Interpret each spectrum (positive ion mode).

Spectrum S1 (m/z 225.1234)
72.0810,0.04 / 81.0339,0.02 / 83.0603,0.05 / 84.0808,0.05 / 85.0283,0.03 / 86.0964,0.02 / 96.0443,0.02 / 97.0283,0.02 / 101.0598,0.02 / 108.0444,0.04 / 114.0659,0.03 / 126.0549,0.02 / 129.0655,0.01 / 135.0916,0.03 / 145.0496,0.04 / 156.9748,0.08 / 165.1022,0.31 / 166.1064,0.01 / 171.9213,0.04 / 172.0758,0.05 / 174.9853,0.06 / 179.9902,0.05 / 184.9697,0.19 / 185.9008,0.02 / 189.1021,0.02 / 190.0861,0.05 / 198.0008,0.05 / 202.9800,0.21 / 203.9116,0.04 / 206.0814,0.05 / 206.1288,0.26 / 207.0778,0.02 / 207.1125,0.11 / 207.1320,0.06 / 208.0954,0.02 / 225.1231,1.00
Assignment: Composition C11H17N2O3+; not identified further. This scan alone may not settle the call. Retention time: 0.3 min.

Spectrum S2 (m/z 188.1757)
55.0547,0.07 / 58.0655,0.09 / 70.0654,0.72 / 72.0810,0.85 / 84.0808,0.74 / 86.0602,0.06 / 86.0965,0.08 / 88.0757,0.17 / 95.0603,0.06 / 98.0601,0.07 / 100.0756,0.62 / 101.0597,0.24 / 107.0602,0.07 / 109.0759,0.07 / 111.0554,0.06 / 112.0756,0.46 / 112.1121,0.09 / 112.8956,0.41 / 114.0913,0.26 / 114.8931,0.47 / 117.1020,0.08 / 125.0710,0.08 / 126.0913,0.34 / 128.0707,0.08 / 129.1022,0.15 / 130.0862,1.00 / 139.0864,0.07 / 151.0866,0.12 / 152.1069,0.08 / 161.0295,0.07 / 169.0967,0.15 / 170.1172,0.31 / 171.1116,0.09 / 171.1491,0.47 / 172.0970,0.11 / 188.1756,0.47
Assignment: Ion C9H22N3O+, likely [M+H]+ of C9H21N3O; structure open. Confidence 0.98. Retention time: 0.3 min.
Peak formulas, by exact mass: 188.1756 C9H22N3O+ (precursor); 171.1491 C9H19N2O+; 129.1022 C6H13N2O+; 117.1020 C5H13N2O+; 114.0913 C6H12NO+; 112.1121 C7H14N+; 100.0756 C5H10NO+; 98.0601 C5H8NO+; 95.0603 C5H7N2+; 88.0757 C4H10NO+; 86.0965 C5H12N+; 86.0602 C4H8NO+; 84.0808 C5H10N+; 72.0810 C4H10N+; 70.0654 C4H8N+; 58.0655 C3H8N+; 55.0547 C4H7+

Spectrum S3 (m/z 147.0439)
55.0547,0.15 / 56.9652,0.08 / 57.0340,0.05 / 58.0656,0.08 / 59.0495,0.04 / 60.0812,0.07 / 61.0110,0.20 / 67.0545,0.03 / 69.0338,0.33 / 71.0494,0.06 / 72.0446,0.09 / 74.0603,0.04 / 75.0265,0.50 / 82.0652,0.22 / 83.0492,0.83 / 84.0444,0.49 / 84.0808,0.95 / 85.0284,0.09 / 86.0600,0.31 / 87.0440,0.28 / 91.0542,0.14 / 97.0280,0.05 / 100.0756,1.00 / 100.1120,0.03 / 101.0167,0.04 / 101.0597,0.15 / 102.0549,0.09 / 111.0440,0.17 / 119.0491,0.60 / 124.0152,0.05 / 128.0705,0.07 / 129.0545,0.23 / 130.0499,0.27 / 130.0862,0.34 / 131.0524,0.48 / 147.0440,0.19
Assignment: Neutral losses: CO to 119.0491. Low-mass fragments fit 91.0542 C7H7+, 86.0600 C4H8NO+, 84.0808 C5H10N+, 84.0444 C4H6NO+, 83.0492 C5H7O+, 82.0652 C5H8N+, 72.0446 C3H6NO+, 71.0494 C4H7O+, 69.0338 C4H5O+, 58.0656 C3H8N+, 57.0340 C3H5O+, 55.0547 C4H7+. No confident formula. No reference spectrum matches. Retention time: 0.4 min.

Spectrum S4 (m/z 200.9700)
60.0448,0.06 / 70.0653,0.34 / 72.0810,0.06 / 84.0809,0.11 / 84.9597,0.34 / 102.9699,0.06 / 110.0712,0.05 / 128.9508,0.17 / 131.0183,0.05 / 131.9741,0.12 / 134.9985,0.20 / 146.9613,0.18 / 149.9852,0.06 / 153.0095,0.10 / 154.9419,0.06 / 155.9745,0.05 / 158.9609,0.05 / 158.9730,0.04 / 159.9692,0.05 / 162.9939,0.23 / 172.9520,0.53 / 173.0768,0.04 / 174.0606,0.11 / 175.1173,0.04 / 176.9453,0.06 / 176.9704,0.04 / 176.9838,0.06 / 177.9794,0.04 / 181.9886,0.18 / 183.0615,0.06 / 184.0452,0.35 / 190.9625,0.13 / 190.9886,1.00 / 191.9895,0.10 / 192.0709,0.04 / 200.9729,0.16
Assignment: No confident formula. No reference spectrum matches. Retention time: 0.2 min.

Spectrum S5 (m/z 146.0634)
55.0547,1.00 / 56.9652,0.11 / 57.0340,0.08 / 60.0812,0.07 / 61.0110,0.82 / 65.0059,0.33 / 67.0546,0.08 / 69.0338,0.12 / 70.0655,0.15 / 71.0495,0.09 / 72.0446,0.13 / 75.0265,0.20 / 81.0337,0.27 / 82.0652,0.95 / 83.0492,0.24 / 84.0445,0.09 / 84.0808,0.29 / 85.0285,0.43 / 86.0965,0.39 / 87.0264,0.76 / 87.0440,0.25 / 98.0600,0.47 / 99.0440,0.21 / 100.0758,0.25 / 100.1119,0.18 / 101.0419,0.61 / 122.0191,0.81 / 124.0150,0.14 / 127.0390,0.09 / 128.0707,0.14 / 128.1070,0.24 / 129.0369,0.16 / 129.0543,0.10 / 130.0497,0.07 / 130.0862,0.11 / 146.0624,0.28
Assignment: Ion C6H12NOS+, likely [M+H]+ of C6H11NOS; structure open. Confidence 0.78. Retention time: 0.5 min.
Peak formulas, by exact mass: 146.0624 C6H12NOS+ (precursor); 129.0369 C6H9OS+; 101.0419 C5H9S+; 100.0758 C5H10NO+; 98.0600 C5H8NO+; 87.0264 C4H7S+; 86.0965 C5H12N+; 84.0808 C5H10N+; 84.0445 C4H6NO+; 83.0492 C5H7O+; 82.0652 C5H8N+; 81.0337 C5H5O+; 75.0265 C3H7S+; 72.0446 C3H6NO+; 71.0495 C4H7O+; 70.0655 C4H8N+; 69.0338 C4H5O+; 67.0546 C5H7+; 65.0059 CH5OS+; 61.0110 C2H5S+; 60.0812 C3H10N+; 57.0340 C3H5O+; 55.0547 C4H7+
Ranked candidates for C6H11NOS [M+H]+: 5-methylsulfinylpentyl nitrile, C[S+]([O-])CCCCC#N 0.46; something else 0.54

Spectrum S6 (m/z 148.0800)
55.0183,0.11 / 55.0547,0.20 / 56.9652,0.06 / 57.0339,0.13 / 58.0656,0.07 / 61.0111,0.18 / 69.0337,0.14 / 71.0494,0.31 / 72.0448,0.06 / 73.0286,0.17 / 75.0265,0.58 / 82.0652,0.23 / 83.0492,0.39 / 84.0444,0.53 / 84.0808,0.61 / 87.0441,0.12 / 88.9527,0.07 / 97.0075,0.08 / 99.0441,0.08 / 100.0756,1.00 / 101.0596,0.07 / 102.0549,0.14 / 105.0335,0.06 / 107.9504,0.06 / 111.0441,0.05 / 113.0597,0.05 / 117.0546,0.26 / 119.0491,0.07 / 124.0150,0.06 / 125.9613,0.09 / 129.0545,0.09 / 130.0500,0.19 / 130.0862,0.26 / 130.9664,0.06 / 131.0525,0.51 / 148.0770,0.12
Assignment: Neutral losses: NH3 to 131.0525, CH4S to 100.0756. Low-mass fragments fit 84.0808 C5H10N+, 72.0448 C3H6NO+, 71.0494 C4H7O+, 58.0656 C3H8N+, 57.0339 C3H5O+, 55.0547 C4H7+. No confident formula. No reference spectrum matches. Retention time: 0.4 min.

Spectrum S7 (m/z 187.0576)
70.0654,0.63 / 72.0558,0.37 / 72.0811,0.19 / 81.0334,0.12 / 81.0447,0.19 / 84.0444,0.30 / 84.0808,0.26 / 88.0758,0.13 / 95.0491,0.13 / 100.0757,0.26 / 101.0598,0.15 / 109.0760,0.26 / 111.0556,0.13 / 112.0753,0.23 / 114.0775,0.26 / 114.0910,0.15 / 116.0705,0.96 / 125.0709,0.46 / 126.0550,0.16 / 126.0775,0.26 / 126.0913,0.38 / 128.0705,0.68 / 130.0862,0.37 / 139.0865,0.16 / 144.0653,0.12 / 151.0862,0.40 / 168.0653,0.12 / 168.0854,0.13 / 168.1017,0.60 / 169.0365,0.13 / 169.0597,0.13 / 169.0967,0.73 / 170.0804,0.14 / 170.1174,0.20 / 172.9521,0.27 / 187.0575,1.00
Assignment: Low-mass fragments fit 111.0556 C5H7N2O+, 101.0598 C5H9O2+, 84.0444 C4H6NO+, 81.0447 C4H5N2+. No confident formula. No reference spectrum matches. Retention time: 0.3 min.

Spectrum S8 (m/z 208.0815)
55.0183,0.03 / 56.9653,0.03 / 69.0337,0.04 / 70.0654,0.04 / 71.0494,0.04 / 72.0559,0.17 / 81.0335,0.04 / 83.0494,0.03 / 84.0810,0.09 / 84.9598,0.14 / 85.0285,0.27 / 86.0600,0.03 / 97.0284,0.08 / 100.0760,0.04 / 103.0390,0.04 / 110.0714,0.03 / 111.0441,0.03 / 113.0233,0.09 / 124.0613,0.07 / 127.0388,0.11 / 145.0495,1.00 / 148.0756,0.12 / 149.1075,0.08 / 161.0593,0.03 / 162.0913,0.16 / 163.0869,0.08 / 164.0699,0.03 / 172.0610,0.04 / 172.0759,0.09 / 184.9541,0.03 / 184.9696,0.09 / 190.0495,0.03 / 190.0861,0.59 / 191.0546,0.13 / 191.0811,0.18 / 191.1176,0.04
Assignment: Tentative composition C7H14NO6+. Confidence 0.78. Retention time: 0.4 min.
Peak formulas, by exact mass: 191.0546 C7H11O6+; 172.0610 C7H10NO4+; 145.0495 C6H9O4+; 127.0388 C6H7O3+; 113.0233 C5H5O3+; 97.0284 C5H5O2+; 85.0285 C4H5O2+; 71.0494 C4H7O+

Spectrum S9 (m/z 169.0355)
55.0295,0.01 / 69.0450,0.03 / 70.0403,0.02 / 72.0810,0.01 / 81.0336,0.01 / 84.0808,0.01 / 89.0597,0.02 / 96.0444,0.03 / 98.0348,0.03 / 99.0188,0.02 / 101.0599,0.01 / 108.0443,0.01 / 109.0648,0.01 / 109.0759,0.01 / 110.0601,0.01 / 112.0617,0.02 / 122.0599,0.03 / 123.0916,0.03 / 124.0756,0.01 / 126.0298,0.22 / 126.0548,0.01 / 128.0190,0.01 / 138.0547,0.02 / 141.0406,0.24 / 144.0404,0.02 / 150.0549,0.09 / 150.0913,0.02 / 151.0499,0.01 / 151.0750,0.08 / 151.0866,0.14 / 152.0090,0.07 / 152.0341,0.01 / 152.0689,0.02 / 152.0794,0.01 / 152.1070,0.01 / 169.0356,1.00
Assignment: Ion C5H5N4O3+, likely [M+H]+ of C5H4N4O3; structure open. This scan alone may not settle the call. Confidence 0.88. Retention time: 0.4 min.
Peak formulas, by exact mass: 169.0356 C5H5N4O3+ (precursor); 141.0406 C4H5N4O2+; 126.0298 C4H4N3O2+; 99.0188 C3H3N2O2+; 98.0348 C3H4N3O+; 69.0450 C3H5N2+; 55.0295 C2H3N2+
Ranked candidates for C5H4N4O3 [M+H]+: Uric acid, O=c1[nH]c(=O)c2[nH]c(O)nc2[nH]1 0.21; 2,4-dihydro-1H-pyrazolo[4,3-d]pyrimidine-3,5,7-trione, O=c1[nH]c(=O)c2[nH][nH]c(=O)c2[nH]1 0.03; something else 0.76

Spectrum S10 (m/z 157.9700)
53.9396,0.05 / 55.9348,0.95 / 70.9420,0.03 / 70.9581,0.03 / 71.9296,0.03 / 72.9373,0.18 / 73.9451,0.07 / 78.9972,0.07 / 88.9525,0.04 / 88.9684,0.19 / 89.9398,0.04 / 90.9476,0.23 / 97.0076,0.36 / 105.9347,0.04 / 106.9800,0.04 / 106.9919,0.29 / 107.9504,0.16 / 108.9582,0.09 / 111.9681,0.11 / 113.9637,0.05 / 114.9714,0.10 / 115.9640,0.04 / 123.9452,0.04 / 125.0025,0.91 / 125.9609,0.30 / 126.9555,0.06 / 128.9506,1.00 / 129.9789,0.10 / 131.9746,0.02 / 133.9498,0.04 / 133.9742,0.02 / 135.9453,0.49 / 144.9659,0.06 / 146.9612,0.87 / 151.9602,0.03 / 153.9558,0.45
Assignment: Likely inorganic or metal-containing ion. Confidence 0.80. Retention time: 0.1 min.

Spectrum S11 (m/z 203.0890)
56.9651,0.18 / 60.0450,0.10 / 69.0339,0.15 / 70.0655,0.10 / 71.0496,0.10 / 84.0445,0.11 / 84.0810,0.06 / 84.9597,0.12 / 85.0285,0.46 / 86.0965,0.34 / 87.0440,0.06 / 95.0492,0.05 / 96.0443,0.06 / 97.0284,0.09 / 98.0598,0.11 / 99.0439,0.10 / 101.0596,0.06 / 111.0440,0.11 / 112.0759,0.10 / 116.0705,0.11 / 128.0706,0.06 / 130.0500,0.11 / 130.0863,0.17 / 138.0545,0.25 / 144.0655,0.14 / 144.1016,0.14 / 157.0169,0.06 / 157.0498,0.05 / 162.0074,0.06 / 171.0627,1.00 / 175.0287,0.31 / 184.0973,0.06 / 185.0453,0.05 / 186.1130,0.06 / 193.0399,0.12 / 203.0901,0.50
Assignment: Neutral losses: CH4O to 171.0627. Low-mass fragments fit 144.0655 C6H10NO3+, 130.0863 C6H12NO2+, 130.0500 C5H8NO3+, 128.0706 C6H10NO2+, 112.0759 C6H10NO+, 84.0810 C5H10N+, 84.0445 C4H6NO+, 70.0655 C4H8N+, 60.0450 C2H6NO+. No confident formula. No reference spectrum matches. Retention time: 0.4 min.

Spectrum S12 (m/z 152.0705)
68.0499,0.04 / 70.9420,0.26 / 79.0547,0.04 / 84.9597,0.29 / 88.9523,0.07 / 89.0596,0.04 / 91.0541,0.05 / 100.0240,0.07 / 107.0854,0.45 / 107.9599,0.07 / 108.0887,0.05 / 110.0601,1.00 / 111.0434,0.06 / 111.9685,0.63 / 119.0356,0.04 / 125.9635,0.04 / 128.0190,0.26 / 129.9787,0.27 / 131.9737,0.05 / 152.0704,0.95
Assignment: Ion C8H10NO2+, likely [M+H]+ of C8H9NO2; structure open. Retention time: 0.1 min.

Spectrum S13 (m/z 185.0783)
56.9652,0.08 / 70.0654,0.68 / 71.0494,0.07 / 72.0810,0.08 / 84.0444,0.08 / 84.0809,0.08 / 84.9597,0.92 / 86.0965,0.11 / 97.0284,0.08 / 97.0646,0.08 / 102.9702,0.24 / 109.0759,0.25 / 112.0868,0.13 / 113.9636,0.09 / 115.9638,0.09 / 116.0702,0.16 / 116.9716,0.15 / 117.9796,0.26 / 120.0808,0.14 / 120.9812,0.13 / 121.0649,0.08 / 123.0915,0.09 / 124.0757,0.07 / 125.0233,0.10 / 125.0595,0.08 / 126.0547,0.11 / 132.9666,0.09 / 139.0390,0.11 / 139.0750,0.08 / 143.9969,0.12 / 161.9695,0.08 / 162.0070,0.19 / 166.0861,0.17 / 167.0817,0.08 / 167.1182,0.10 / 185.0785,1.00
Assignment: Low-mass fragments fit 139.0390 C7H7O3+, 125.0233 C6H5O3+, 120.0808 C8H10N+, 116.0702 C5H10NO2+, 112.0868 C5H10N3+, 109.0759 C6H9N2+, 71.0494 C4H7O+. No confident formula. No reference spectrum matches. Retention time: 0.5 min.

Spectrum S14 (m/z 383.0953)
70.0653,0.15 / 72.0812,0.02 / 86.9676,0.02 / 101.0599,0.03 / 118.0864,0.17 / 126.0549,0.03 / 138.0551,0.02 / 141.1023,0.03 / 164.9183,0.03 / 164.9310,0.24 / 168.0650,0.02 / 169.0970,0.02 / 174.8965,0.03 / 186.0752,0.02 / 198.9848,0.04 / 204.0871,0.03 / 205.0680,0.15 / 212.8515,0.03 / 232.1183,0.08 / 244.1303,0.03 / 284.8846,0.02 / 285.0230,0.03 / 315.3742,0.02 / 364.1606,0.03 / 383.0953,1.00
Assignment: Low-mass fragments fit 141.1023 C7H13N2O+, 138.0551 C7H8NO2+, 118.0864 C5H12NO2+, 101.0599 C5H9O2+, 72.0812 C4H10N+, 70.0653 C4H8N+. No confident formula. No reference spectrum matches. Retention time: 0.3 min.

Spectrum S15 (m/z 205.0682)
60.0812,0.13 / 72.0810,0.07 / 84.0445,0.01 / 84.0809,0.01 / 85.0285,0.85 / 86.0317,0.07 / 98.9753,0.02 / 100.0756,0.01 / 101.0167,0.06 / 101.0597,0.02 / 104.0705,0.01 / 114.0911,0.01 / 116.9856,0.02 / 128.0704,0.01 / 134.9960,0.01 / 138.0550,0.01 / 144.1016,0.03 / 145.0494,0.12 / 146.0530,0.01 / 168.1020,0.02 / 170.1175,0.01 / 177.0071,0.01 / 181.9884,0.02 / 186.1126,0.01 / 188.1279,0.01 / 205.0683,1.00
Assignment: [M+Na]+ of C6H14O6; probably Mannitol, OCC(O)C(O)C(O)C(O)CO or a near isomer. Confidence 0.83. Retention time: 0.3 min.
Peak formulas, by exact mass: 205.0683 C6H14NaO6+ (precursor); 145.0494 C6H9O4+; 85.0285 C4H5O2+
Ranked candidates for C6H14O6 [M+Na]+: Mannitol, OCC(O)C(O)C(O)C(O)CO 0.83; something else 0.17

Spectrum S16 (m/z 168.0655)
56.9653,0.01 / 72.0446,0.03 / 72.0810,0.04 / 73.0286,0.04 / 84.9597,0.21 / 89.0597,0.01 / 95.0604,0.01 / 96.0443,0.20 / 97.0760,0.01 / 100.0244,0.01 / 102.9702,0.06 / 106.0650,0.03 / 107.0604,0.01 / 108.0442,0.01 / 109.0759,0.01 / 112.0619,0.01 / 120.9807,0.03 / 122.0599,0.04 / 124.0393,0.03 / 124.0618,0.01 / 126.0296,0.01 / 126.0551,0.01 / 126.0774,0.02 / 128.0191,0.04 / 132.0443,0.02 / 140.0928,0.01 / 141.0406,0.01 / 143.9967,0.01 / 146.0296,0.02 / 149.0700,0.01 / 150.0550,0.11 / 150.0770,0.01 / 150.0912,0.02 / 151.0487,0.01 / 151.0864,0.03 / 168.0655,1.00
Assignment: Tentative composition C8H10NO3+. Confidence 0.62. Retention time: 0.3 min.
Peak formulas, by exact mass: 168.0655 C8H10NO3+ (precursor); 150.0550 C8H8NO2+; 132.0443 C8H6NO+; 124.0393 C6H6NO2+; 122.0599 C7H8NO+; 108.0442 C6H6NO+; 106.0650 C7H8N+; 96.0443 C5H6NO+; 73.0286 C3H5O2+; 72.0446 C3H6NO+

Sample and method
Sample origin: Homo sapiens
Acquired on: Q Exactive
Preparation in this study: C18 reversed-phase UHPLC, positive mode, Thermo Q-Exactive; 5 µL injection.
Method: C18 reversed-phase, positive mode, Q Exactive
Time: 12:00
Title: SEED - - part 1 Jan 2018
Keywords: SEED, Human
MassIVE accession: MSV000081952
